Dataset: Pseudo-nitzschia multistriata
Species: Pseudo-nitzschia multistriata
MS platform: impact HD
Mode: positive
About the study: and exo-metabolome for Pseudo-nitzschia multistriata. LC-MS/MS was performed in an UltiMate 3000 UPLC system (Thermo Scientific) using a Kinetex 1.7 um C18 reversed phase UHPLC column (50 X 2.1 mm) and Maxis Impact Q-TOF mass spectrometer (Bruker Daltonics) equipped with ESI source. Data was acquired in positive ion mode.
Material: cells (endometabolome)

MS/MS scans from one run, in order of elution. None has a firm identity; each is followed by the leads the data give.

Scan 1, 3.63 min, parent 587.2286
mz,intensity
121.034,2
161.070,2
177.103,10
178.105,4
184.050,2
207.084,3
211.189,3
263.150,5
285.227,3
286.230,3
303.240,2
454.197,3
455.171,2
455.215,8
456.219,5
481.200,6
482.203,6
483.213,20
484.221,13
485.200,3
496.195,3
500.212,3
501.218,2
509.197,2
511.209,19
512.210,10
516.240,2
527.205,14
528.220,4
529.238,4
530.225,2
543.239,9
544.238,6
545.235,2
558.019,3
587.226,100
Neutral losses: CO2 to 543.239, C2H4O2 to 527.205.

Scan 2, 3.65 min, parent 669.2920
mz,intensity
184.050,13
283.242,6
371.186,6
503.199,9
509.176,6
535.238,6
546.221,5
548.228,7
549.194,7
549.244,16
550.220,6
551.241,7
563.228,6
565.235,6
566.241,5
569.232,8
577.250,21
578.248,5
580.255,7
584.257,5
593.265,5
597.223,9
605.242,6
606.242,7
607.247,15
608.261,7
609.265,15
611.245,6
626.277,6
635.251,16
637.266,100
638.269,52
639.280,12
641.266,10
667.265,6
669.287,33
Neutral losses: CH2O to 639.280, CH4O to 637.266.

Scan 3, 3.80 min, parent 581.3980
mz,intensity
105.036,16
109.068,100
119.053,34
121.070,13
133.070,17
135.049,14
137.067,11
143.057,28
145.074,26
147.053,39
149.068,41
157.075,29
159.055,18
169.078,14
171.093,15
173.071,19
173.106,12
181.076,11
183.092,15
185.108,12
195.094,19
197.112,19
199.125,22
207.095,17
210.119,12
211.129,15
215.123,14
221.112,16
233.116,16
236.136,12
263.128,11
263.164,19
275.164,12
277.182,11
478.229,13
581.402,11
Unknown.

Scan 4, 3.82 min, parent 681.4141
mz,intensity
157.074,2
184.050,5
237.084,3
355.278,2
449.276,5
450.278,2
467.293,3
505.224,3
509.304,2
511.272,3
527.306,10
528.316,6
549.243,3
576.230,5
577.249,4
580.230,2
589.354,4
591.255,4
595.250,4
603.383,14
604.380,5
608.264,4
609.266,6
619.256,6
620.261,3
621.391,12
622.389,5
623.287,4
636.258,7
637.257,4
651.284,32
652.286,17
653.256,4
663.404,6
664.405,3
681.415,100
Ion formula probably C42H58NaO6+. This spectrum alone may not be enough to confirm it.

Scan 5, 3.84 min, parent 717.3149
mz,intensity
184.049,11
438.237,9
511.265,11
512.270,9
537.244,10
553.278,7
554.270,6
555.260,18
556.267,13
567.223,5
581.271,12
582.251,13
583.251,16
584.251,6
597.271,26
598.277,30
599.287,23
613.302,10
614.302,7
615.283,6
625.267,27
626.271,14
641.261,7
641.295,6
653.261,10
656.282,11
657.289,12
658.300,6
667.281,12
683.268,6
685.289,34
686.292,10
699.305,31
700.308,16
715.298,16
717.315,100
Neutral losses: CH4O to 685.289, C6H10O5 to 555.260.

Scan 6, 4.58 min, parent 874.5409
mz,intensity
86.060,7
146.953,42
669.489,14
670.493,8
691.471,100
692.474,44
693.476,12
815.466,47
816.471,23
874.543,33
Neutral losses: C3H9N to 815.466. Low-mass fragments fit 86.060 C4H8NO+.

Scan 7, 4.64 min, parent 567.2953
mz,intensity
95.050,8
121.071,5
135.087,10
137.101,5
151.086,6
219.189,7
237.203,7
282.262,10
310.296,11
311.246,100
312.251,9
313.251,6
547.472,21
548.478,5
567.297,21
Ion formula probably C31H44NaO8+. A better scan would help confirm this. Much of the strong signal is not assigned to this ion.

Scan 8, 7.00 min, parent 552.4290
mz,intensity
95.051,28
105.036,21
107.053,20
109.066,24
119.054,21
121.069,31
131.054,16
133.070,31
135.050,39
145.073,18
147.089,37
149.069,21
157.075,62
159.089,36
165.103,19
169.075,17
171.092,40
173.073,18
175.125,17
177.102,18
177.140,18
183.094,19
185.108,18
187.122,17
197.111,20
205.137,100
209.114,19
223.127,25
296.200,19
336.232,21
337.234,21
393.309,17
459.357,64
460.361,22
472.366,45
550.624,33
Low-mass fragments fit 171.092 C11H11N2+.

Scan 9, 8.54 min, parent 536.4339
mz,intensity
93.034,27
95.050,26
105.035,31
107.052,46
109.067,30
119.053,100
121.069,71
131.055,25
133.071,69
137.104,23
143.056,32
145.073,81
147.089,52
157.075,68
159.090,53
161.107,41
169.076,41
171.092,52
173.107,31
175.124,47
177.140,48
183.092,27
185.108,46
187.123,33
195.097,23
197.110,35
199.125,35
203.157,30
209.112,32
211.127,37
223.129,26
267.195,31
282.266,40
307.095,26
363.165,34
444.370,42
Low-mass fragments fit 173.107 C11H13N2+, 171.092 C11H11N2+, 169.076 C11H9N2+, 161.107 C10H13N2+.
